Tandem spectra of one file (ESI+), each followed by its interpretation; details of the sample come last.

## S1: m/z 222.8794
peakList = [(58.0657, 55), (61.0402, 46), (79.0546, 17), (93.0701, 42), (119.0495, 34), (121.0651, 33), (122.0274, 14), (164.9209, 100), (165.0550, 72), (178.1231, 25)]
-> No formula scored well. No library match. RT 0.3 min.

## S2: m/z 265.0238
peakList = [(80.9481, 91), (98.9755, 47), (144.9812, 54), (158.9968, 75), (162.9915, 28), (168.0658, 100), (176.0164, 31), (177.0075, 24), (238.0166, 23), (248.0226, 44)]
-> Probably not a sample metabolite as such: calcium adduct ion, CaC7H13O8+. A better scan would help confirm this. (p = 0.90). RT 0.5 min.

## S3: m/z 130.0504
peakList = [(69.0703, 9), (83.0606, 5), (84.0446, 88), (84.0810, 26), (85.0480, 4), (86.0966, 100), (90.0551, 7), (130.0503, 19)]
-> Composition C5H8NO3+; not identified further. Much of the strong signal is not assigned to this ion. RT 0.3 min.

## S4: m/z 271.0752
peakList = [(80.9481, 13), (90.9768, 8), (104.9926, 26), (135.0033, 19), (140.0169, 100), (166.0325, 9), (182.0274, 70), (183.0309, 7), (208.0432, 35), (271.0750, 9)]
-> Likely 3-(Cystein-S-yl)paracetamol, CC(=O)Nc1ccc(O)c(SCC(N)C(=O)O)c1 (C11H14N2O4S, [M+H]+). (p = 0.74). RT 0.5 min.
Candidates for C11H14N2O4S [M+H]+, with the chance of each: 0.74 3-(Cystein-S-yl)paracetamol, CC(=O)Nc1ccc(O)c(SCC(N)C(=O)O)c1 | 0.26 none of these
Peak formulas, by exact mass: 140.0169: C6H6NOS+ (loss of C5H9NO3) | 166.0325: C8H8NOS+ (loss of C3H7NO3) | 182.0274: C8H8NO2S+ (loss of C3H7NO2) | 208.0432: C10H10NO2S+ (loss of CH5NO2) | 271.0750: C11H15N2O4S+ (precursor)

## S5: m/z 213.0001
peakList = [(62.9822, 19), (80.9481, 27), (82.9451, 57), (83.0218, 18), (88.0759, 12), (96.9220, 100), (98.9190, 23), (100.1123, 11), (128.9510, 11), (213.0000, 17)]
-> Likely inorganic or metal-containing ion. (p = 0.80). RT 0.3 min.

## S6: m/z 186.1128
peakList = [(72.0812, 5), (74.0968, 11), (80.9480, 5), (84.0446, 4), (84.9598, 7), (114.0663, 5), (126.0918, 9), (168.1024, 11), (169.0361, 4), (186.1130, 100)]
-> Tentative composition C9H16NO3+. RT 0.3 min.

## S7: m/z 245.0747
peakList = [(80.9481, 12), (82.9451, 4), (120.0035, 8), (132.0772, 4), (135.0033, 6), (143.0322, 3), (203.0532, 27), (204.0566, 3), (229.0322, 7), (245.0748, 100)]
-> Tentative composition C7H14N2NaO6+. RT 0.3 min.

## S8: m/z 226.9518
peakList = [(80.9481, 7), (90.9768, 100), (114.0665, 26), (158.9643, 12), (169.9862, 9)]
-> Likely inorganic or metal-containing ion. (p = 0.80). RT 0.3 min.

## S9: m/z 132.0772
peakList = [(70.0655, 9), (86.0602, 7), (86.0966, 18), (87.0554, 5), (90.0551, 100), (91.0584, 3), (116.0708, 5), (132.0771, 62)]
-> Likely Creatine, CN(CC(=O)O)C(=N)N (C4H9N3O2, [M+H]+). Class: Carboxylic acids and derivatives. (p = 0.89). RT 0.3 min.
Candidates for C4H9N3O2 [M+H]+, with the chance of each: 0.89 Creatine, CN(CC(=O)O)C(=N)N | 0.11 none of these
Peak formulas, by exact mass: 87.0554: C3H7N2O+ (loss of CH3NO) | 90.0551: C3H8NO2+ (loss of CH2N2) | 132.0771: C4H10N3O2+ (precursor)

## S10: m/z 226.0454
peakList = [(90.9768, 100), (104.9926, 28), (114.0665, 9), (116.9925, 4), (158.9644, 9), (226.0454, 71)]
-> Likely inorganic or metal-containing ion. (p = 0.80). RT 0.4 min.

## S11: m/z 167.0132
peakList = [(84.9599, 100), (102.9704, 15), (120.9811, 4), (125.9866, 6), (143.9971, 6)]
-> Likely inorganic or metal-containing ion. (p = 0.80). RT 0.4 min.

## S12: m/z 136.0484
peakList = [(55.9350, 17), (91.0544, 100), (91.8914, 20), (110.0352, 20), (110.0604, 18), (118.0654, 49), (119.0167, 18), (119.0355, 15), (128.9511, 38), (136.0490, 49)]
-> Composition C4H7N3NaO+; not identified further. Another ion of the same compound would help confirm this. RT 0.5 min.

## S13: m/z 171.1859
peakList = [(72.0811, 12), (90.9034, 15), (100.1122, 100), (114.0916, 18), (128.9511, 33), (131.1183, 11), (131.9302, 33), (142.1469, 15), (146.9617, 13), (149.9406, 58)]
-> C10H23N2+; most likely C10H22N2 as [M+H]+. No structure assigned. Much of the strong signal is not assigned to this ion. RT 0.5 min.

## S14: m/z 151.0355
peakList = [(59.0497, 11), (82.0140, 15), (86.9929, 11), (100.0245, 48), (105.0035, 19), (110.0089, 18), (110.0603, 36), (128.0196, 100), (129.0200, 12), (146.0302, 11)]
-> Probably not a sample metabolite as such: magnesium adduct ion, MgC5H7N2O2+. A better scan would help confirm this. (p = 0.77). RT 0.6 min.

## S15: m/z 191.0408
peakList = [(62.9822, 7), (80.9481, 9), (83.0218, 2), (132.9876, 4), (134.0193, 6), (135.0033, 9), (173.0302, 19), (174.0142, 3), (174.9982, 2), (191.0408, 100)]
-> Neutral losses: NH3 to 174.0142, H2O to 173.0302. No formula scored well. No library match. RT 0.3 min.

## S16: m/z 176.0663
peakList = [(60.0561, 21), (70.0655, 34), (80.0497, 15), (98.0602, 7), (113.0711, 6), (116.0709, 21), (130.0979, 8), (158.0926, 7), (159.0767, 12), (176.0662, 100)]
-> Tentative composition C5H10N3O4+. Possibly formed in the source. RT 0.4 min.

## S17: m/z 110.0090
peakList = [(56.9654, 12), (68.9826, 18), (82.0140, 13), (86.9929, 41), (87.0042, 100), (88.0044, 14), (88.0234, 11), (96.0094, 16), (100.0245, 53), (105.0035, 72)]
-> Probably not a sample metabolite as such: magnesium adduct ion, MgC3H4NO2+. (p = 0.94). RT 0.5 min.

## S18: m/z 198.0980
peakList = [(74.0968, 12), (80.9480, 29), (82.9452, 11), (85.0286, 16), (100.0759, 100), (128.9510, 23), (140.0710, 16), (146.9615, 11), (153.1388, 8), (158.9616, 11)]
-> Tentative composition C6H16NO6+. (p = 0.76). RT 0.5 min.
Peak formulas, by exact mass: 85.0286: C4H5O2+ (loss of C2H11NO4)

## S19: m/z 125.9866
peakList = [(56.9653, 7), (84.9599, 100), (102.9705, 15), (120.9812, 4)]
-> Probably not a sample metabolite as such: calcium adduct ion, CaC3H4NO2+. (p = 0.65). RT 0.4 min.

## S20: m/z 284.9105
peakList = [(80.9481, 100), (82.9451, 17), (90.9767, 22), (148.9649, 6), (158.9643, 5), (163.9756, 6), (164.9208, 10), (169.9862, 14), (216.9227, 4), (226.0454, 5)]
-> Likely inorganic or metal-containing ion. (p = 0.80). RT 0.3 min.

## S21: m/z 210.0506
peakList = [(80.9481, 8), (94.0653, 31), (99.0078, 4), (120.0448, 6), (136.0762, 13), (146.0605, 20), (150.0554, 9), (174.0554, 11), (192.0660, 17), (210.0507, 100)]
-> Fragments with one fitting formula: 99.0078 C4H3O3+. No formula scored well. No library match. RT 0.5 min.

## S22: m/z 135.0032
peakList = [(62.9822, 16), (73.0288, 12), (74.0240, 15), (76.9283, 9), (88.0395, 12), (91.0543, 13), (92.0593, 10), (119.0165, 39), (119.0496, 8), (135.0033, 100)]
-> No formula scored well. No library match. RT 0.3 min.

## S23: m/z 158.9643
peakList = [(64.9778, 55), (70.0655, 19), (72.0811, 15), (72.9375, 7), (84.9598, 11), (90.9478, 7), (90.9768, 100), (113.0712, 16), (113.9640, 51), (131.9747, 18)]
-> Likely inorganic or metal-containing ion. A better scan would help confirm this. (p = 0.78). RT 0.3 min.

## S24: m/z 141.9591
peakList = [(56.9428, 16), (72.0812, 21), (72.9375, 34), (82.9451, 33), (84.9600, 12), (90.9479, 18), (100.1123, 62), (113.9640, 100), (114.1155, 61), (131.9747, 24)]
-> Likely inorganic or metal-containing ion. (p = 0.80). RT 0.4 min.

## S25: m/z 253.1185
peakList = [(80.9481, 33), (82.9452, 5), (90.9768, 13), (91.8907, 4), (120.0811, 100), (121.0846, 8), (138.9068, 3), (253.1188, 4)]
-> [M+H]+ of C12H16N2O4; probably H-Phe-Ser-OH, NC(Cc1ccccc1)C(=O)NC(CO)C(=O)O or a near isomer. Class: Carboxylic acids and derivatives. (p = 0.73). RT 0.5 min.
Candidates for C12H16N2O4 [M+H]+, with the chance of each: 0.73 H-Phe-Ser-OH, NC(Cc1ccccc1)C(=O)NC(CO)C(=O)O | 0.27 none of these
Peak formulas, by exact mass: 120.0811: C8H10N+ (loss of C4H7NO4) | 253.1188: C12H17N2O4+ (precursor)

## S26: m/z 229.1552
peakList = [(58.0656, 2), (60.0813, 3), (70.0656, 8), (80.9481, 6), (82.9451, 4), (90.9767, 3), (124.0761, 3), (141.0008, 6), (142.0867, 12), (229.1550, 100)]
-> Composition C11H21N2O3+; not identified further. RT 0.4 min.

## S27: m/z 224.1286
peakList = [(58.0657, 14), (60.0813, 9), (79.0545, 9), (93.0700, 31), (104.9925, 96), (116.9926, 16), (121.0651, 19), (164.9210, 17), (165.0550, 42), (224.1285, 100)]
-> Tentative composition C12H18NO3+. RT 0.4 min.

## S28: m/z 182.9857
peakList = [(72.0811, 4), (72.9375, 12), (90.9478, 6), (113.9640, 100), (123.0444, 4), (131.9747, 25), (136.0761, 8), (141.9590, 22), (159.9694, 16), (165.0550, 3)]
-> Likely inorganic or metal-containing ion. (p = 0.80). RT 0.5 min.

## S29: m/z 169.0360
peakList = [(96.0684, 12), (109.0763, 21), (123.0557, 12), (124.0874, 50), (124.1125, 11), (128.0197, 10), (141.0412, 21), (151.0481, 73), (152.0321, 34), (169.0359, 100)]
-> Composition C5H5N4O3+; not identified further. Much of the strong signal is not assigned to this ion. RT 0.4 min.

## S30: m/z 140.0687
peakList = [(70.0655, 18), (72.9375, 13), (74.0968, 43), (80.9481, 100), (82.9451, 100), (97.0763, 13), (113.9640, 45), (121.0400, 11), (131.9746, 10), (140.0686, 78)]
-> Fragments with one fitting formula: 70.0655 C4H8N+. Often a marker: 70.0655 (proline immonium); isomers are possible. No formula scored well. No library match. RT 0.3 min.

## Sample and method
Organism or sample type: Homo sapiens
Mass spectrometer: Q Exactive
Sample: material: serum
Study: U19 T1000 Serum Untargeted Metabolomics
Repository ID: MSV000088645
